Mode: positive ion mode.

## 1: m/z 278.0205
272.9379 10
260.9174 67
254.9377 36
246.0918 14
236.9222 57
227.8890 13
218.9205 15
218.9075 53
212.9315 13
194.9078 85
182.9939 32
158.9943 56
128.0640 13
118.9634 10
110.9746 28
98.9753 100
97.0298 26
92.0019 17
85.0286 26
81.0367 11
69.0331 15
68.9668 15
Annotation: Fragments with one fitting formula: 85.0286 C4H5O2+. Retention 0.7 min.

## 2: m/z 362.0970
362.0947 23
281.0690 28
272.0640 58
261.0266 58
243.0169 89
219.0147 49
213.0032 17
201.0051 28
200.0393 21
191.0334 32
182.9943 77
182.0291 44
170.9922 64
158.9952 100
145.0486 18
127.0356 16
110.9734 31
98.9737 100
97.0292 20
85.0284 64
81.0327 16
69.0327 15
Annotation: Fragments with one fitting formula: 97.0292 C5H5O2+, 85.0284 C4H5O2+. Retention 0.7 min.

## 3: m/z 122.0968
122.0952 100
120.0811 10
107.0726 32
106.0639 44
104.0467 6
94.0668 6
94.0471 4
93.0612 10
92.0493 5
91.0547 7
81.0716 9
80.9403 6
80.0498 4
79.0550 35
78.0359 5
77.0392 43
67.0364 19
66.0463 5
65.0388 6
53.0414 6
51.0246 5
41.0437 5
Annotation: Best ion formula, uncertain: C8H12N+. This spectrum alone may not be enough to confirm it. Retention 0.7 min.

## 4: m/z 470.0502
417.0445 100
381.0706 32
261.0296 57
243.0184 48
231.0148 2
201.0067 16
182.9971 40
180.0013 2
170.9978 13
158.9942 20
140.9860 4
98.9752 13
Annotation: Unknown. Retention 0.8 min.

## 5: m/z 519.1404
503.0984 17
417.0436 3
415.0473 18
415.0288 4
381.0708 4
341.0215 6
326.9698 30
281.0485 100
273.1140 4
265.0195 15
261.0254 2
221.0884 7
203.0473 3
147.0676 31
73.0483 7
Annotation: Likely siloxane background ion. Estimated probability 0.95. Retention 0.8 min.

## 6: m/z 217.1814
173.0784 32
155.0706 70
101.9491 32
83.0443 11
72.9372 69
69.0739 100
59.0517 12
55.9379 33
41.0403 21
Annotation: Best ion formula, uncertain: C12H25O3+. This ion alone may not settle the call. Much of the strong signal is not assigned to this ion. Retention 0.8 min.

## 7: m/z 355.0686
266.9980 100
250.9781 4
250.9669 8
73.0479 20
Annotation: Likely siloxane background ion. Estimated probability 0.95. Retention 0.8 min.

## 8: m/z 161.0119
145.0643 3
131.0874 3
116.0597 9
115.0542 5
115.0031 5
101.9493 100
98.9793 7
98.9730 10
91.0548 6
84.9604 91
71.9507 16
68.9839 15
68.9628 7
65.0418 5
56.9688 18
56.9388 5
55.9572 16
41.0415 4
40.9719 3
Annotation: Likely inorganic or metal-containing ion. Estimated probability 0.80. Retention 0.9 min.

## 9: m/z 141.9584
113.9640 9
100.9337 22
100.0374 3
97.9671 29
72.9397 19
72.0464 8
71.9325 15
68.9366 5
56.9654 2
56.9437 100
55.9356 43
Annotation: Likely inorganic or metal-containing ion. Estimated probability 0.80. Retention 0.9 min.

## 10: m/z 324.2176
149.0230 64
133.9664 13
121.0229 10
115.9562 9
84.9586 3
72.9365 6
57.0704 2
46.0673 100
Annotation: C18H30NO4+; most likely C18H26O4 as [M+NH4]+. No structure assigned. Much of the strong signal is not assigned to this ion. Retention 1.0 min.

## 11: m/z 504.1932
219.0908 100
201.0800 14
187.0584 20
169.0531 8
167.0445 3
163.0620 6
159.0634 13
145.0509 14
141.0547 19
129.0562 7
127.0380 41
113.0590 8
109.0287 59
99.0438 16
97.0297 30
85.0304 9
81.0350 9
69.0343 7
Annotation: Best ion formula, uncertain: C18H34NO15+. This ion alone may not settle the call. Retention 1.0 min.

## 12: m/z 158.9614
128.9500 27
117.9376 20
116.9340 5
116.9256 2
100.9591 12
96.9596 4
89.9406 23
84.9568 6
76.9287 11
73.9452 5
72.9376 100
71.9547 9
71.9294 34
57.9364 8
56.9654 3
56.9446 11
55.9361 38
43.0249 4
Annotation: Likely inorganic or metal-containing ion. Estimated probability 0.80. Retention 1.0 min.

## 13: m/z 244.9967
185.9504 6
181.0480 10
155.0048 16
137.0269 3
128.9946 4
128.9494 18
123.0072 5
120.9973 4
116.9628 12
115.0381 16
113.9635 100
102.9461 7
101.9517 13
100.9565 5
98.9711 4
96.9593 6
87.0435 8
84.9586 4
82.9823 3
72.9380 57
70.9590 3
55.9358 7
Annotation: Likely metal adduct ion. Estimated probability 0.56. Retention 2.2 min.

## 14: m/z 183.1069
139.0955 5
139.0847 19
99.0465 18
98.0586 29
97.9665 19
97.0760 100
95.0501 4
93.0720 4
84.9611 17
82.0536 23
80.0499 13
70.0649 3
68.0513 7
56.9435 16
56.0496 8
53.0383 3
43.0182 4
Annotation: No confident match or formula. Retention 2.2 min.

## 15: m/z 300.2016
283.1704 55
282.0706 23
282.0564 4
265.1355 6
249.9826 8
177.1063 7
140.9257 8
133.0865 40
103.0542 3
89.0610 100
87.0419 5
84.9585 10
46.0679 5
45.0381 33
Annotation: Best ion formula, uncertain: C12H30NO7+. This spectrum alone may not be enough to confirm it. Retention 2.2 min.

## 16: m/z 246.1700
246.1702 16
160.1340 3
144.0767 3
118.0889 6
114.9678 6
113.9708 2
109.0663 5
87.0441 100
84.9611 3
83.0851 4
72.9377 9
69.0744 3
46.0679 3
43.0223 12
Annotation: Fragments with one fitting formula: 87.0441 C4H7O2+. Candidate ion formulas, none certain: C12H24NO4+ (39% of fragment height). Retention 2.3 min.

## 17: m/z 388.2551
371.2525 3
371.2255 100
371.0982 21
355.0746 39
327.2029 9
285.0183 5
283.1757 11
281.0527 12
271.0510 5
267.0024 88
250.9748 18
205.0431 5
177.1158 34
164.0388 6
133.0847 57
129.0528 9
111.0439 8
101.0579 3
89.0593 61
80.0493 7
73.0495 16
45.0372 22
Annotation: Composition C16H38NO9+; not identified further. Retention 2.3 min.

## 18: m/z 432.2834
432.2804 7 C18H42NO10+ (precursor)
415.2515 100 C18H39O10+ loss of NH3
371.2334 13
327.2036 9
221.1292 4
177.1137 9
133.0849 45
89.0599 34 C4H9O2+
45.0379 3
Annotation: [M+NH4]+ of C18H38O10, probably Nonaethylene glycol, OCCOCCOCCOCCOCCOCCOCCOCCOCCO. Estimated probability 0.85. Retention 2.3 min.
Ranked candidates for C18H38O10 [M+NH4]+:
  Nonaethylene glycol, OCCOCCOCCOCCOCCOCCOCCOCCOCCO: 0.85
  not listed: 0.15

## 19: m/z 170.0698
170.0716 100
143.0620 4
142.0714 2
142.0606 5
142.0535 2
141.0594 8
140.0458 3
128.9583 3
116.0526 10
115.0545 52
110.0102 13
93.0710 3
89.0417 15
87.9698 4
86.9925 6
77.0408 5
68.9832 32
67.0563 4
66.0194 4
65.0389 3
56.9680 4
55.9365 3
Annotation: Fragments with one fitting formula: 115.0545 C9H7+, 65.0389 C5H5+. Retention 2.3 min.

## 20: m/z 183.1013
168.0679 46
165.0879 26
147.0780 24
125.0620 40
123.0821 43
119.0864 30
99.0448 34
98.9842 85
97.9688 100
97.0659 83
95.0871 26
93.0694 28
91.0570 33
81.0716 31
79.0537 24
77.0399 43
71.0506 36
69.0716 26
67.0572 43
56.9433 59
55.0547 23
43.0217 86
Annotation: Mass differences fit CH2O2 + H2O to 119.0864. Fragments with one fitting formula: 119.0864 C9H11+, 99.0448 C5H7O2+, 97.0659 C6H9O+, 93.0694 C7H9+, 79.0537 C6H7+, 55.0547 C4H7+. Retention 2.3 min.

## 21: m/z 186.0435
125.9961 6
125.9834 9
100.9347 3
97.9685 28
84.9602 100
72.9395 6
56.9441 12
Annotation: Likely inorganic or metal-containing ion. Estimated probability 0.80. Retention 2.4 min.

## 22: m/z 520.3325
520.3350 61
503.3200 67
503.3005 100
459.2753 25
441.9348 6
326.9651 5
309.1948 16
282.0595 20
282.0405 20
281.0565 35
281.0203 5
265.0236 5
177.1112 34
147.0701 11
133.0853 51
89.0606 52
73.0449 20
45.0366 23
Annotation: Best ion formula, uncertain: C22H50NO12+. Retention 2.4 min.

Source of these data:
Source given for the study: unidentified soil organisms
Instrument: TripleTOF 5600
Study design: Untargeted metabolomics of soil samples was used to study how soil metabolites change under different nitrogen deposition conditions.
This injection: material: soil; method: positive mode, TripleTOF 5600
Data set: Nitrogen deposition soil samples
